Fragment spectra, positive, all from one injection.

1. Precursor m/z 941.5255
941.5212/1.000 precursor, 843.4556/0.204, 613.3344/0.417, 612.3333/0.391, 595.3253/0.335
594.3217/0.303, 566.3254/0.213, 511.2831/0.257, 495.2629/0.177, 425.2540/0.191
424.2530/0.362, 396.2592/0.210, 330.2011/0.362, 326.1852/0.261 C19H24N3O2+, 325.1860/0.352
199.1063/0.176 C9H15N2O3+, 136.0592/0.189 C4H10NO4+, 101.0682/0.179
Interpretation: Tentative composition C42H73N10O14+. Estimated probability 0.52. Observed at 246 s.

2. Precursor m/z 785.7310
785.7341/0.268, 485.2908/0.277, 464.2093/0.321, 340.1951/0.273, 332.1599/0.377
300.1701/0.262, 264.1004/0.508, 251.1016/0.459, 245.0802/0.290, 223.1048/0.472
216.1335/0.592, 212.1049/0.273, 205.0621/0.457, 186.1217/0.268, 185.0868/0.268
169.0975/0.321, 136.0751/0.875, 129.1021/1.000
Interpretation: No confident formula. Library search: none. Observed at 260 s.

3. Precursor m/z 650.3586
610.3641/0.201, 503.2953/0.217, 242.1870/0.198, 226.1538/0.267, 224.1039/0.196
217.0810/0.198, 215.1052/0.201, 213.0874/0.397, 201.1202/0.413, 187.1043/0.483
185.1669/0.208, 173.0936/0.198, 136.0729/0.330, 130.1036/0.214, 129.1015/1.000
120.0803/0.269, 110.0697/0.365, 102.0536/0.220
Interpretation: Small ions: 102.0536 C4H8NO2+. No confident formula. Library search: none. Observed at 276 s.

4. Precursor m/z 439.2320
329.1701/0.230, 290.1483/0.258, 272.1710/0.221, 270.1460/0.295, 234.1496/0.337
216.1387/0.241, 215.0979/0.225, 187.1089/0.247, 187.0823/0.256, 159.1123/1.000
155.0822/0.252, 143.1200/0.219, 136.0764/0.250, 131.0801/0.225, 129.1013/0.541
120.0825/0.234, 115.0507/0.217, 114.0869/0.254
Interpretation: Small ions: 131.0801 C5H11N2O2+. No confident formula. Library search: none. Observed at 162 s.

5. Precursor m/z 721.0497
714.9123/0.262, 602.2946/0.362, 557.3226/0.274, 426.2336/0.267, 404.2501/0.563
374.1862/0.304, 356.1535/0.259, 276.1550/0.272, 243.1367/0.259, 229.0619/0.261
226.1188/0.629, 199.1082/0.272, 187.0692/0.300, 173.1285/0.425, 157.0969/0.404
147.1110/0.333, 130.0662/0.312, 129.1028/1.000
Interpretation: Small ions: 147.1110 C6H15N2O2+. No confident formula. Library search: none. Observed at 286 s.

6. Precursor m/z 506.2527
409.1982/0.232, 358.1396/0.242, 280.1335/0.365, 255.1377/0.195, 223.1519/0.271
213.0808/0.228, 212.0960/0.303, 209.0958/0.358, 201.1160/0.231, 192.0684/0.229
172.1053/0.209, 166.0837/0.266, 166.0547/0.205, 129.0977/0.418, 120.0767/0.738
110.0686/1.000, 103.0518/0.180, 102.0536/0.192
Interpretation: Small ions: 102.0536 C4H8NO2+. No confident formula. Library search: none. Observed at 270 s.

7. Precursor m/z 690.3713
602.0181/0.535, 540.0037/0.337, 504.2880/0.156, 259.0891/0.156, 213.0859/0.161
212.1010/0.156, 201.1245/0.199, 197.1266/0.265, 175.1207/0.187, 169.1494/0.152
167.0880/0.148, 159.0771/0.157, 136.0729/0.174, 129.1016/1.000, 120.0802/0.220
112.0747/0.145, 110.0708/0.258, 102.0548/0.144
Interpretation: Small ions: 102.0548 C4H8NO2+. No confident formula. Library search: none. Observed at 275 s.

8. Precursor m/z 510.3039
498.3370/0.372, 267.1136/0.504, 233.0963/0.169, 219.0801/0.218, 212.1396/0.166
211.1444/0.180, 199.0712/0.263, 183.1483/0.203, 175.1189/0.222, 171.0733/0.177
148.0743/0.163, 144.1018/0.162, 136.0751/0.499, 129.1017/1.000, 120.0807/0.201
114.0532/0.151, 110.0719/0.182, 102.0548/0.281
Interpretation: Small ions: 102.0548 C4H8NO2+. No confident formula. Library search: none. Observed at 232 s.

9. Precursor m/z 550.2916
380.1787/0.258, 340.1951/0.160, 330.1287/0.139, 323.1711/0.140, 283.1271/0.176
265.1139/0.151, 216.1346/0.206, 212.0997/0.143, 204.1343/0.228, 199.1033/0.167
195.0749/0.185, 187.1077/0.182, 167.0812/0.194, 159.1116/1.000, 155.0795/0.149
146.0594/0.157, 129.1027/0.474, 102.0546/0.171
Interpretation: Small ions: 102.0546 C4H8NO2+. No confident formula. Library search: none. Observed at 201 s.

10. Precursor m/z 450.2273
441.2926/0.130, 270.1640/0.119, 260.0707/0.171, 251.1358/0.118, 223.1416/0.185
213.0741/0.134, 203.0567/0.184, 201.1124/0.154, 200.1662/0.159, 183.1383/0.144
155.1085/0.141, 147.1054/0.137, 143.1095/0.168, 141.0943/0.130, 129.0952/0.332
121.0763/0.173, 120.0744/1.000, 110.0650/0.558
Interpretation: Mass differences fit C6H12O6 to 270.1640. No confident formula. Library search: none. Observed at 272 s.

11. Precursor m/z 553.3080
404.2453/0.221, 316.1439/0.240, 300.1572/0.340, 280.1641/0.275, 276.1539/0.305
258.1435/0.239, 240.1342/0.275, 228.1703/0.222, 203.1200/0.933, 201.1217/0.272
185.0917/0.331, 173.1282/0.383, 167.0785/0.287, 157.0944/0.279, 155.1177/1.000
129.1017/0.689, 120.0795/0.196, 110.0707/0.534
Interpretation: No confident formula. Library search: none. Observed at 294 s.

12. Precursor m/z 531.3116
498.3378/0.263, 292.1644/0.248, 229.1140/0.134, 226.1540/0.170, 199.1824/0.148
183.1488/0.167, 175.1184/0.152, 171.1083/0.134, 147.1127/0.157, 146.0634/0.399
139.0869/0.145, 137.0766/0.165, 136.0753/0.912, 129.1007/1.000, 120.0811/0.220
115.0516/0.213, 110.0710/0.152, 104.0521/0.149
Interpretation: Small ions: 139.0869 C7H11N2O+. No confident formula. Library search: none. Observed at 276 s.

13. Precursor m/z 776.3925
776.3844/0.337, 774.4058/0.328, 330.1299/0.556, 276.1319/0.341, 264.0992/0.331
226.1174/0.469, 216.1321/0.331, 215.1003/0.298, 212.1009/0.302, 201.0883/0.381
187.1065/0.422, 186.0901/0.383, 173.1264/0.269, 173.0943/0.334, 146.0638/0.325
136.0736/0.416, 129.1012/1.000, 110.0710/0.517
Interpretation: No confident formula. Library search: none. Observed at 253 s.

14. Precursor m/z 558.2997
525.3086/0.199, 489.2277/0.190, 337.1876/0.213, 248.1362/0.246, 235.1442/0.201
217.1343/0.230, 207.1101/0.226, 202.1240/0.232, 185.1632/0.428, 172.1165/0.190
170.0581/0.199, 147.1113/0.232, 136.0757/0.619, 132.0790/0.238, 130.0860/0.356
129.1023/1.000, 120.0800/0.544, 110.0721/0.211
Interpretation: Small ions: 147.1113 C6H15N2O2+, 136.0757 C8H10NO+. Possible markers: 136.0757 (tyrosine immonium). No confident formula. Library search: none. Observed at 289 s.

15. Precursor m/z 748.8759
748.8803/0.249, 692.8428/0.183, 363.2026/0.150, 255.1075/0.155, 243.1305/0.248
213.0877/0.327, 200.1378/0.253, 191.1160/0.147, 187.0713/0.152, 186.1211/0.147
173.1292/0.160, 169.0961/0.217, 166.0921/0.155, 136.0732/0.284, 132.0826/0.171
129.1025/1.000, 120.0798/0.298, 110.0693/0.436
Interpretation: No confident formula. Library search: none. Observed at 281 s.

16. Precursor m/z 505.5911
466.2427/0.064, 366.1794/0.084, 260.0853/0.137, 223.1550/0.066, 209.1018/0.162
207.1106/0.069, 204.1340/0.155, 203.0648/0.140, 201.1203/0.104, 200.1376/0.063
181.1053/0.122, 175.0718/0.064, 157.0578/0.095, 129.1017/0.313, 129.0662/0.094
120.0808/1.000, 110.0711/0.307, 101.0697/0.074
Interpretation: Small ions: 101.0697 C4H9N2O+. No confident formula. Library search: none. Observed at 261 s.

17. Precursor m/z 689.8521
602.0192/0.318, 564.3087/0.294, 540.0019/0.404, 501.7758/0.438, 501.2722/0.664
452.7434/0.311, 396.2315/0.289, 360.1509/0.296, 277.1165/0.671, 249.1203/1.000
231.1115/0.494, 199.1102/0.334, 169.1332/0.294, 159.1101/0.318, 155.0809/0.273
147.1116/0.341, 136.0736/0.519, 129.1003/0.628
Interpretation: Small ions: 147.1116 C6H15N2O2+. No confident formula. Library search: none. Observed at 221 s.

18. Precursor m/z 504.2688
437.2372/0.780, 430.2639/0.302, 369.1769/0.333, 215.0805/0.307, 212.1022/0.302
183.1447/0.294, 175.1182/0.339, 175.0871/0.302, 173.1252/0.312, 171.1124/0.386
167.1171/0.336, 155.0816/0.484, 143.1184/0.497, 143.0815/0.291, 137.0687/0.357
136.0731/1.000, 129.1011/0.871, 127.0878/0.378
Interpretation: Small ions: 143.1184 C7H15N2O+. Ranked ion formulas (unconfirmed): C26H38N3O7+ 0.14. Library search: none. Observed at 197 s.

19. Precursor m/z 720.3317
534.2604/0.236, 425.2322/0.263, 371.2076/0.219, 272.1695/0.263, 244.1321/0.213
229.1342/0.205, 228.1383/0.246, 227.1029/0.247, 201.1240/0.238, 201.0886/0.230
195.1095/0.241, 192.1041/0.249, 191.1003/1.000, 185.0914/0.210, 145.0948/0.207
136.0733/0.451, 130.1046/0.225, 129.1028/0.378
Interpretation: No confident formula. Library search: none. Observed at 251 s.

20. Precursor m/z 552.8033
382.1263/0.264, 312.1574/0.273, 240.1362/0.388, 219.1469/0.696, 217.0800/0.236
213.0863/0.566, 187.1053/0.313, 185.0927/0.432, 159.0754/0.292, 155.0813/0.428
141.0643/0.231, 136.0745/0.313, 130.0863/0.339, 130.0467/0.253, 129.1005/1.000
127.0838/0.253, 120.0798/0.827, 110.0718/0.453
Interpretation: Small ions: 159.0754 C6H11N2O3+, 130.0863 C6H12NO2+. No confident formula. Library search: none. Observed at 243 s.

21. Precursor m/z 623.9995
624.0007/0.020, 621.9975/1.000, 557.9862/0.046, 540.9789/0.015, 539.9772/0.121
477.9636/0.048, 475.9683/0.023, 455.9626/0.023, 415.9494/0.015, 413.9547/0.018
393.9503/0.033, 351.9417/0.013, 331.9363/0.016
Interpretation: Likely inorganic or metal-containing ion. Estimated probability 0.80. Observed at 272 s.

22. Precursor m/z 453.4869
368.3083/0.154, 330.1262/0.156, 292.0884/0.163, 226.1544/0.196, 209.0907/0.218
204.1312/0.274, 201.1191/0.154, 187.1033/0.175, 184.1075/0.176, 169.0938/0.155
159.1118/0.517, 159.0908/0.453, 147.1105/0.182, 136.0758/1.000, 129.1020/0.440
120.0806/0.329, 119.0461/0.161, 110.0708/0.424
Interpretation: Small ions: 159.0908 C10H11N2+, 136.0758 C8H10NO+. Possible markers: 159.0908 (tryptophan immonium), 136.0758 (tyrosine immonium). No confident formula. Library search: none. Observed at 220 s.

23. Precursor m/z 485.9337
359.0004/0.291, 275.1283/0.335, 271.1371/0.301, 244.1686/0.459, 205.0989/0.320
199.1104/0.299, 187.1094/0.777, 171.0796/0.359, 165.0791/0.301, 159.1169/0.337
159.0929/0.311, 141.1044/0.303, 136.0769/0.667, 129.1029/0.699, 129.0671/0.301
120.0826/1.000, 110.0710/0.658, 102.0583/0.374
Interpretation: Small ions: 159.1169 C12H15+. No confident formula. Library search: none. Observed at 214 s.

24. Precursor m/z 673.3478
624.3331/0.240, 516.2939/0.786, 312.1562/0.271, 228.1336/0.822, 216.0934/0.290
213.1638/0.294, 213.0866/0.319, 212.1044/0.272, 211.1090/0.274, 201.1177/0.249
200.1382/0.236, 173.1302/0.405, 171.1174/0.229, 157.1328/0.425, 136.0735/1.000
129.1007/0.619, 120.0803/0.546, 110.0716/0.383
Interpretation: Small ions: 171.1174 C13H15+. No confident formula. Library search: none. Observed at 278 s.

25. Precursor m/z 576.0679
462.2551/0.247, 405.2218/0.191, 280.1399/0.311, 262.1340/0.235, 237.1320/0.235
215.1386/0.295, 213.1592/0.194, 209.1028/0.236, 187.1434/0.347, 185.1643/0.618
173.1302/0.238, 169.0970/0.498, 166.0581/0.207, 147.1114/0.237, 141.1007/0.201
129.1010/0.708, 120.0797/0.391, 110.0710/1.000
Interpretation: Small ions: 147.1114 C6H15N2O2+. No confident formula. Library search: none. Observed at 282 s.

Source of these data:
Organism or sample type: Homo sapiens
Mass spectrometer: maXis
Material: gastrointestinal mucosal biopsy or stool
Method: aqueous extract, maXis
Project: Human dataset
